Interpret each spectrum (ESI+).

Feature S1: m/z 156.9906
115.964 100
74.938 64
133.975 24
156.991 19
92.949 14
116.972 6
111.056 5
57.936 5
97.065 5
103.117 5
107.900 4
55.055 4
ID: Reads as inorganic or metal-containing ion. Elutes at 12.6 min.

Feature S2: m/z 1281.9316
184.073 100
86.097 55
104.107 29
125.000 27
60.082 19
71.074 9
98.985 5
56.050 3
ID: No confident formula. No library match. Elutes at 12.8 min.

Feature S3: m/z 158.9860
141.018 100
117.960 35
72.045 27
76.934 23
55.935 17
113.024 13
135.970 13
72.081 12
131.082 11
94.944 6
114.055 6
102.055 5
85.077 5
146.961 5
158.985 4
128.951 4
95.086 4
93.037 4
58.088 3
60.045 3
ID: No confident formula. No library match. Elutes at 12.6 min.

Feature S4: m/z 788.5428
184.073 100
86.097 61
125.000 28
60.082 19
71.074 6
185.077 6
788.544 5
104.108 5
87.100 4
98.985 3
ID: Probably PS 36:2, C42H78NO10P, as [M+H]+. Elutes at 12.7 min.
Annotated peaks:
m/z 60.082 C3H10N+
m/z 86.097 C5H12N+
m/z 104.108 C5H14NO+
m/z 125.000 C2H6O4P+
m/z 184.073 C5H15NO4P+
m/z 788.544 C42H79NO10P+ (precursor)

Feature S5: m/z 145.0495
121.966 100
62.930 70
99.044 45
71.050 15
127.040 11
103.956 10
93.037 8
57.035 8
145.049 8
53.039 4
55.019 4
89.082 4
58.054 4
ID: Composition C6H9O4+; not identified further. Some main peaks are unassigned, so the spectrum may be mixed. Elutes at 12.8 min.

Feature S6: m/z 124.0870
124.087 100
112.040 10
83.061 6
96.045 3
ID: Ion formula probably C6H10N3+. This scan alone may not settle the call. Elutes at 12.8 min.

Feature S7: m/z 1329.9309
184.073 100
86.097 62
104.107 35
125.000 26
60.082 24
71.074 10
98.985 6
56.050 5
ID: No confident formula. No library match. Elutes at 12.9 min.

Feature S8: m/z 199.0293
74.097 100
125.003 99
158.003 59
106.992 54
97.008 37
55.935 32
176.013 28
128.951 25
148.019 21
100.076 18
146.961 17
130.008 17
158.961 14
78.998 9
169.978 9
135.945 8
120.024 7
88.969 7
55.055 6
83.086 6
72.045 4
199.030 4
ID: No confident formula. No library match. Elutes at 12.6 min.

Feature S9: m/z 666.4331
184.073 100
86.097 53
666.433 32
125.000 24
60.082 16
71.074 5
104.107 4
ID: Tentatively the lipid PC 25:1;O2 (C33H64NO10P, [M+H]+). Elutes at 12.7 min.
Annotated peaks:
m/z 60.082 C3H10N+
m/z 86.097 C5H12N+
m/z 125.000 C2H6O4P+
m/z 184.073 C5H15NO4P+
m/z 666.433 C33H65NO10P+ (precursor)

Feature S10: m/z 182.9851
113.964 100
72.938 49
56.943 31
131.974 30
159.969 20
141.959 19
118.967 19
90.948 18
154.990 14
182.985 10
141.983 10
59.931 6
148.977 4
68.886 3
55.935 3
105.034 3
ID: Reads as inorganic or metal-containing ion. Elutes at 12.8 min.

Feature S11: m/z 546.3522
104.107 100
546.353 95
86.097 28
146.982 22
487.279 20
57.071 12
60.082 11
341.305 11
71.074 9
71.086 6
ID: C26H54NNaO7P+; most likely C26H54NO7P as [M+Na]+. No structure assigned. Class: Glycerophospholipids. Elutes at 12.8 min.
Annotated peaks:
m/z 57.071 C4H9+
m/z 60.082 C3H10N+
m/z 71.086 C5H11+
m/z 86.097 C5H12N+
m/z 104.107 C5H14NO+
m/z 146.982 C2H5NaO4P+
m/z 341.305 C21H41O3+
m/z 487.279 C23H45NaO7P+ loss of C3H9N
m/z 546.353 C26H54NNaO7P+ (precursor)

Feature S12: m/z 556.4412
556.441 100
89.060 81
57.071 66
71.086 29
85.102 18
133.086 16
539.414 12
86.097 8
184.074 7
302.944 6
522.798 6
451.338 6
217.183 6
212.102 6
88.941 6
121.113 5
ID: [M+NH4]+ of C28H58O9; probably Octaethylene glycol monododecyl ether, CCCCCCCCCCCCOCCOCCOCCOCCOCCOCCOCCOCCO or a near isomer. Class: Organooxygen compounds. Elutes at 12.9 min.
Annotated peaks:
m/z 57.071 C4H9+
m/z 71.086 C5H11+
m/z 85.102 C6H13+
m/z 89.060 C4H9O2+
m/z 133.086 C6H13O3+
m/z 556.441 C28H62NO9+ (precursor)
Ranked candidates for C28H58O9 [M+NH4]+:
Octaethylene glycol monododecyl ether, CCCCCCCCCCCCOCCOCCOCCOCCOCCOCCOCCOCCO: 0.72
other: 0.28

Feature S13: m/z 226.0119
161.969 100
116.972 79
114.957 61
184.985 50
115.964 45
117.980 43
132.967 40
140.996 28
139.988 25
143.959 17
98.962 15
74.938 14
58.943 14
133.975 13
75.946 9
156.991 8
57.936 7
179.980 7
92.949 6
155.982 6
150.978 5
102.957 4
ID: Reads as inorganic or metal-containing ion. Elutes at 12.8 min.

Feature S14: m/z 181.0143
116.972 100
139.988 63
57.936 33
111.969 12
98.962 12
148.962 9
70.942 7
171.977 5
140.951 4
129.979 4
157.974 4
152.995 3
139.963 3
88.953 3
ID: Reads as inorganic or metal-containing ion. Elutes at 12.6 min.

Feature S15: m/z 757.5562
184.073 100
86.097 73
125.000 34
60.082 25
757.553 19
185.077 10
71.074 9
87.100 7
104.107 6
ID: Lipid PC 34:3 (C42H78NO8P, [M+H]+); chains and positions are not fixed. What was isolated is the M+1 isotope of that ion. Elutes at 12.5 min.

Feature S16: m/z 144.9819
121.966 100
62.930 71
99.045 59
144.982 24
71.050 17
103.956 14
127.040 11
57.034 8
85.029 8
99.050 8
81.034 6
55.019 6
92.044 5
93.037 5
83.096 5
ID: Reads as inorganic or metal-containing ion. This scan alone may not settle the call. Elutes at 12.9 min.

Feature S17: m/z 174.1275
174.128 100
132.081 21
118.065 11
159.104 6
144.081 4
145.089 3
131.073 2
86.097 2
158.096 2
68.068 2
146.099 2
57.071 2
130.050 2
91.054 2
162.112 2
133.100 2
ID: Likely 2,2,4-Trimethyl-1,2-dihydroquinoline, CC1=CC(C)(C)Nc2ccccc21 (C12H15N, [M+H]+). Class: Quinolines and derivatives. Elutes at 12.9 min.
Annotated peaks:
m/z 57.071 C4H9+
m/z 86.097 C5H12N+ loss of C7H4
m/z 91.054 C7H7+ loss of C5H9N
m/z 118.065 C8H8N+ loss of C4H8
m/z 131.073 C9H9N+•
m/z 132.081 C9H10N+ loss of C3H6
m/z 144.081 C10H10N+ loss of C2H6
m/z 145.089 C10H11N+•
m/z 158.096 C11H12N+ loss of CH4
m/z 159.104 C11H13N+•
m/z 174.128 C12H16N+ (precursor)
Ranked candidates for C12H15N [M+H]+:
2,2,4-Trimethyl-1,2-dihydroquinoline, CC1=CC(C)(C)Nc2ccccc21: 0.85
other: 0.15

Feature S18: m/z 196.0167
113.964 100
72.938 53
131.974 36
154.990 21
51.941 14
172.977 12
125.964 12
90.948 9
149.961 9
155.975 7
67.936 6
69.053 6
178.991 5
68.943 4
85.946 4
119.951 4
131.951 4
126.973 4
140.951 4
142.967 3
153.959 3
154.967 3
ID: Reads as inorganic or metal-containing ion. Elutes at 12.7 min.

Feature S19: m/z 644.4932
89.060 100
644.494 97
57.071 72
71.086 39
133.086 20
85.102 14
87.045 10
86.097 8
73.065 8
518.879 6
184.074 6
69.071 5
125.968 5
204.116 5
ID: [M+NH4]+ of C32H66O11; a weak lead is CCCCCCCCCCCCOCCOCCOCCOCCOCCOCCOCCOCCOCCOCCO or something close to it. Class: Organooxygen compounds. Elutes at 12.7 min.
Annotated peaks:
m/z 57.071 C4H9+
m/z 69.071 C5H9+
m/z 71.086 C5H11+
m/z 73.065 C4H9O+
m/z 85.102 C6H13+
m/z 87.045 C4H7O2+
m/z 89.060 C4H9O2+
m/z 133.086 C6H13O3+
m/z 644.494 C32H70NO11+ (precursor)
Ranked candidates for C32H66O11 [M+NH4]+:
CCCCCCCCCCCCOCCOCCOCCOCCOCCOCCOCCOCCOCCOCCO: 0.52
other: 0.48

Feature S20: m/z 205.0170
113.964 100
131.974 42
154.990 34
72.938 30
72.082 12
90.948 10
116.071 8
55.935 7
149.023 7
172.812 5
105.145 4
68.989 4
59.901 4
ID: Reads as inorganic or metal-containing ion. Elutes at 12.7 min.

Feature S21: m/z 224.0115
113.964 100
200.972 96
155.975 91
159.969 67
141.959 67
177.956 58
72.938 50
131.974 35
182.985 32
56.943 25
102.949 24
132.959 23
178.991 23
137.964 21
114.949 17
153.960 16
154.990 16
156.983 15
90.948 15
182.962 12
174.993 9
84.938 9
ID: Reads as inorganic or metal-containing ion. Elutes at 12.6 min.

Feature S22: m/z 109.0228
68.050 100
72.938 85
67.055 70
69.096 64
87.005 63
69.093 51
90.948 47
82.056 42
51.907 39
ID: Reads as inorganic or metal-containing ion. This scan alone may not settle the call. Elutes at 12.5 min.

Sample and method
Organism or sample type: Mus musculus domesticus
Instrument: Q Exactive
Material: serum
Dataset: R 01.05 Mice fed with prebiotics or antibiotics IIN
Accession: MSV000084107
